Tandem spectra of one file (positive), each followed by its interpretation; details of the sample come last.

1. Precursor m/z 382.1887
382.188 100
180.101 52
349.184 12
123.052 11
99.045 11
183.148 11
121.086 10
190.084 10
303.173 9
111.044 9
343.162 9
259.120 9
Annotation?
Low-mass fragments fit 121.086 C5H13O3+, 111.044 C6H7O2+. RT 3.5 min.

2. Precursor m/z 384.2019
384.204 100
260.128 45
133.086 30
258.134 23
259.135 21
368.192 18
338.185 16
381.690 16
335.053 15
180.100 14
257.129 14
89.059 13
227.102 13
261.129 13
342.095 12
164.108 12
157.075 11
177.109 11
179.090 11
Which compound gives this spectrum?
Low-mass fragments fit 157.075 C10H9N2+, 133.086 C6H13O3+, 89.059 C4H9O2+. RT 3.6 min.

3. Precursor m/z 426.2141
426.213 100 C22H28N5O4+ precursor
180.102 69 C10H14NO2+
303.136 17
304.125 16
391.193 12
126.091 8 C7H12NO+
124.075 8 C7H10NO+
177.112 8
181.105 8
393.213 7
375.206 6
89.060 6
213.196 6
166.086 6 C9H12NO2+
99.045 5
313.143 5
156.071 5
331.174 5 C17H23N4O3+ (C5H5NO lost)
214.204 5
137.061 5
265.103 4
349.188 4
Best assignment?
Ion formula probably C22H28N5O4+. This scan alone may not settle the call. RT 3.6 min.

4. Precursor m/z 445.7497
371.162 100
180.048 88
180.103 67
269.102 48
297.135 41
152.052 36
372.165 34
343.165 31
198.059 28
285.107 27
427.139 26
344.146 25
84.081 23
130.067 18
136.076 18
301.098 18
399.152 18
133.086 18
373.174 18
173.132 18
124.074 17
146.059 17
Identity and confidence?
Low-mass fragments fit 173.132 C13H17+, 136.076 C8H10NO+, 84.081 C5H10N+. RT 3.7 min.

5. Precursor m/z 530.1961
367.167 100
368.170 32
530.196 15 C27H28N7O3S+ precursor
401.154 14 C22H21N6S+
360.130 5
402.155 4
369.174 4
361.133 3
Annotation?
[M+H]+ of C27H27N7O3S, probably CC(=O)NC(CSC(CC#N)c1cc(C)c(Nc2ccnc(Nc3ccc(C#N)cc3)n2)c(C)c1)C(=O)O. RT 3.7 min.
Chance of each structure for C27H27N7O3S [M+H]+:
  CC(=O)NC(CSC(CC#N)c1cc(C)c(Nc2ccnc(Nc3ccc(C#N)cc3)n2)c(C)c1)C(=O)O (79%)
  not listed (21%)

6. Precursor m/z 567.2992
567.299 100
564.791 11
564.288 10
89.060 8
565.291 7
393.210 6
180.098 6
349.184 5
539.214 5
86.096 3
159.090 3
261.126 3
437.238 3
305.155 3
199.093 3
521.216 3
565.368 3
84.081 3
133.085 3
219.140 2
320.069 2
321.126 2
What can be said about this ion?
Low-mass fragments fit 89.060 C4H9O2+, 86.096 C5H12N+. RT 3.7 min.

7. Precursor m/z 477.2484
99.044 100 C5H7O2+
459.237 63 C26H35O7+ (H2O lost)
171.116 62 C13H15+
199.147 46 C15H19+
157.101 43 C12H13+
417.226 41 C24H33O6+ (C2H4O2 lost)
247.132 41 C15H19O3+
273.184 38 C18H25O2+
361.201 36 C21H29O5+
227.179 34 C17H23+
213.163 34 C16H21+
197.133 31 C15H17+
159.117 30 C12H15+
257.154 30 C17H21O2+
185.132 27 C14H17+
225.127 27 C16H17O+
239.143 26 C17H19O+
399.217 25 C24H31O5+ (C2H6O3 lost)
245.153 25 C16H21O2+
285.147 24 C18H21O3+
303.159 24 C18H23O4+
460.240 24
What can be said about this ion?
Likely formula C26H36O8 ([M+H]+, ion C26H37O8+). RT 3.7 min.

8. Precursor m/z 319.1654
148.075 100 C9H10NO+
166.086 64 C9H12NO2+
194.080 49 C10H12NO3+
176.071 21 C10H10NO2+
134.060 18 C8H8NO+
106.065 10 C7H8N+
149.082 10
135.067 9
195.084 7
167.089 5
231.147 5
124.077 5
259.142 4 C15H19N2O2+ (C2H4O2 lost)
136.074 4
258.111 4
132.080 4
150.089 3
138.091 3
What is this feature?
Likely formula C17H22N2O4 ([M+H]+, ion C17H23N2O4+). RT 3.8 min.

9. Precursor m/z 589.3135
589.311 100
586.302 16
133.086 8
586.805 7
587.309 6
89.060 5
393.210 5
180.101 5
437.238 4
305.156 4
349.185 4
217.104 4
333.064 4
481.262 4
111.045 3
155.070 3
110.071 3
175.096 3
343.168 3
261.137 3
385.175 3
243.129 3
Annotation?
Low-mass fragments fit 155.070 C8H11O3+, 133.086 C6H13O3+, 110.071 C5H8N3+, 89.060 C4H9O2+. RT 3.8 min.

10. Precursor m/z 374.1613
374.161 100 C21H20N5O2+ precursor
328.156 66 C20H18N5+ (CH2O2 lost)
329.159 17
231.113 8 C13H15N2O2+
185.107 8 C12H13N2+
202.086 4 C12H12NO2+
158.096 3 C11H12N+
330.165 2
134.096 2
Best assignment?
[M+H]+ of C21H19N5O2, probably Cc1cc(CC(=O)O)cc(C)c1Nc1ccnc(Nc2ccc(C#N)cc2)n1. RT 3.8 min.
Chance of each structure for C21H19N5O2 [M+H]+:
  Cc1cc(CC(=O)O)cc(C)c1Nc1ccnc(Nc2ccc(C#N)cc2)n1 (77%)
  not listed (23%)

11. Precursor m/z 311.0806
156.076 100 C6H10N3O2+ (*Nc1cc(OC)nc(OC)n1)
108.044 40 C6H6NO+
156.011 40 C6H6NO2S+ (*S(=O)(=O)c1ccc(N)cc1)
92.050 18 C6H6N+ (*c1ccc(N)cc1)
311.081 14 C12H15N4O4S+ precursor
245.103 12 C12H13N4O2+ (H2O2S lost)
154.061 11 C6H8N3O2+ (*Nc1cc(OC)nc(OC)n1)
218.022 8 C6H8N3O4S+ (*S(=O)(=O)Nc1cc(OC)nc(OC)n1)
173.058 8
155.069 6 C8H11O3+
157.079 6
230.079 4
141.053 4
127.049 3
Best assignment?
[M+H]+ of C12H14N4O4S, probably Sulfadimethoxine, COc1cc(NS(=O)(=O)c2ccc(N)cc2)nc(OC)n1. Class: Benzene and substituted derivatives. RT 3.8 min.
Chance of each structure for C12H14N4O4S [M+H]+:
  Sulfadimethoxine, COc1cc(NS(=O)(=O)c2ccc(N)cc2)nc(OC)n1 (79%)
  sulphamoprine, COc1cc(OC)nc(NS(=O)(=O)c2ccc(N)cc2)n1 (9%)
  Sulfadoxine, COc1ncnc(NS(=O)(=O)c2ccc(N)cc2)c1OC (5%)
  not listed (7%)

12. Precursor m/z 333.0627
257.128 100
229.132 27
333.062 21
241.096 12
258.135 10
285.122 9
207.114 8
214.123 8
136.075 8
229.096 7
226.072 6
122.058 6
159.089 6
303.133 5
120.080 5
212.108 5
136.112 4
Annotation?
Ion formula C12H14N4NaO4S+; adduct and structure open. This ion alone may not settle the call. Much of the strong signal is not assigned to this ion. RT 3.8 min.

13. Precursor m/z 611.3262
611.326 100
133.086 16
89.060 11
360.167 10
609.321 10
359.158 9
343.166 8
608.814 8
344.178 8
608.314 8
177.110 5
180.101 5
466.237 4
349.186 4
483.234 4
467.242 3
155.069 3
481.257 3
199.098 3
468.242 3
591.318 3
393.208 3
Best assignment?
Precursor loses HF to 591.318. Low-mass fragments fit 133.086 C6H13O3+, 89.060 C4H9O2+. RT 3.8 min.

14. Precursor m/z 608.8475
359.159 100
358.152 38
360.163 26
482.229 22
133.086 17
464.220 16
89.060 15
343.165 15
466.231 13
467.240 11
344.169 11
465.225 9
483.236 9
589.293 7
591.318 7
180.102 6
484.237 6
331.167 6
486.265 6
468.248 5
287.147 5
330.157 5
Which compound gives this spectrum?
Low-mass fragments fit 133.086 C6H13O3+, 89.060 C4H9O2+. RT 3.8 min.

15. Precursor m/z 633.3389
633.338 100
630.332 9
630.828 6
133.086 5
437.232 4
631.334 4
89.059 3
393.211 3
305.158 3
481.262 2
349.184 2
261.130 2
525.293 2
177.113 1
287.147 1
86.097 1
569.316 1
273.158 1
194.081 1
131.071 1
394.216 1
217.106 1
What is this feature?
Low-mass fragments fit 133.086 C6H13O3+. RT 3.8 min.

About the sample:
Sample origin: Homo sapiens
MS platform: maXis
Preparation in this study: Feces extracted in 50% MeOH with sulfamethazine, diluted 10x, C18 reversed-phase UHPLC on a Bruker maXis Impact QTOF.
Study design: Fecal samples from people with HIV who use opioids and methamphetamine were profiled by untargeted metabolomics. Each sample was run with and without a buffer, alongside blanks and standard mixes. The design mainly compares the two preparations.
Material: feces
Extract: 50% methanol
Method: C18 RP-UHPLC, Bruker maXis Impact
Treatment: no buffer
Clinical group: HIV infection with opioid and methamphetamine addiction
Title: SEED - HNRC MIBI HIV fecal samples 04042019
